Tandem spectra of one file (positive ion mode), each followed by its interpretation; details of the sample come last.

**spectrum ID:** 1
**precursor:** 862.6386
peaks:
520.509 = 100 <C34H66NO2+>
264.268 = 77 <C18H34N+>
521.513 = 47
844.617 = 22 <C46H86NO12+ loss of H2O>
502.499 = 18 <C34H64NO+>
265.272 = 15
845.615 = 12
282.279 = 10 <C18H36NO+>
522.515 = 10
503.506 = 6
184.074 = 6
860.619 = 5
605.549 = 5 <C39H73O4+>
846.625 = 3
504.516 = 3
252.268 = 3
$$$$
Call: A weak lead: Hex2Cer 34:1;O2, C46H87NO13, [M+H]+. tR 9.5 min.

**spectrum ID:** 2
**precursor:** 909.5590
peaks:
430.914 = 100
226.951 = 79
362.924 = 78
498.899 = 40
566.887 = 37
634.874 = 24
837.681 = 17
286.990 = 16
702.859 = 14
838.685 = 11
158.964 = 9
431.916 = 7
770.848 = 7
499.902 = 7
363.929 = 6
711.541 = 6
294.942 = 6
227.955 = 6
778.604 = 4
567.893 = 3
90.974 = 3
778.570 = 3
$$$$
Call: Composition C47H83NaO13P+; not identified further. Much of the strong signal is not assigned to this ion. tR 12.2 min.

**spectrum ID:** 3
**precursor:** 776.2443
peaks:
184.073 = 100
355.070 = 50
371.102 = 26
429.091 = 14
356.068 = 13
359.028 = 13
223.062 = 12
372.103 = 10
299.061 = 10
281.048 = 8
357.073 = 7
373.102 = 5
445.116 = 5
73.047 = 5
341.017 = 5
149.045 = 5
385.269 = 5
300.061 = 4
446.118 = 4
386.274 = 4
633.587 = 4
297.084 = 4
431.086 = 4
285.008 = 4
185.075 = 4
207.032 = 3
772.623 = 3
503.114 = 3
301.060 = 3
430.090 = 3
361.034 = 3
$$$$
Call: Reads as siloxane background ion. This scan alone may not settle the call. tR 10.0 min.

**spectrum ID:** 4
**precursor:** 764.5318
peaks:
184.073 = 100
623.506 = 31 <C41H67O4+ loss of C2H8NO4P>
164.007 = 28
620.472 = 27
621.475 = 19
624.517 = 16
709.516 = 14 <C41H74O7P+ loss of C2HNO>
761.598 = 14
337.272 = 13 <C21H37O3+>
761.486 = 12
120.966 = 12
718.451 = 10
762.498 = 10
185.076 = 9
619.469 = 9
628.539 = 9
638.493 = 7
625.515 = 7
627.527 = 7
86.100 = 7
760.490 = 7
203.178 = 6 <C15H23+>
762.605 = 6
710.508 = 5 <C40H73NO7P+ loss of C3H2O>
719.440 = 5
598.488 = 5
762.997 = 5
513.304 = 5
146.982 = 5 <C4H4O4P+>
144.953 = 5
$$$$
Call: Ion formula probably C43H75NO8P+. This scan alone may not settle the call. tR 10.0 min.

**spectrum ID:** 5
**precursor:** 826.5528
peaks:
184.072 = 100
823.656 = 12
767.458 = 11
643.470 = 11
823.465 = 11
764.597 = 10
824.643 = 9
823.593 = 8
768.465 = 8
644.479 = 6
146.981 = 6
769.501 = 6 <C42H74O10P+ loss of C3H7N>
824.605 = 6
808.604 = 5
318.052 = 5
658.510 = 5
822.630 = 5
$$$$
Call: Ion formula probably C45H81NO10P+. tR 10.2 min.

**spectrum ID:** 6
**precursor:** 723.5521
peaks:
184.074 = 100
540.473 = 59
664.468 = 44 <C36H68NNaO6P+ loss of C3H9N>
665.472 = 28
541.474 = 14
685.427 = 13
146.980 = 10
185.074 = 10
133.084 = 7
720.598 = 6
86.096 = 6 <C5H12N+>
249.172 = 6
139.118 = 4
721.390 = 4
581.471 = 4
384.195 = 4
432.267 = 4
500.478 = 4
616.541 = 4
357.233 = 4
$$$$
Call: Ion formula probably C39H77N2NaO6P+. tR 9.8 min.

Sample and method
Organism or sample type: Homo sapiens
Mass spectrometer: maXis
This injection: clinical group: inflammatory bowel disease; material: blood serum
Project: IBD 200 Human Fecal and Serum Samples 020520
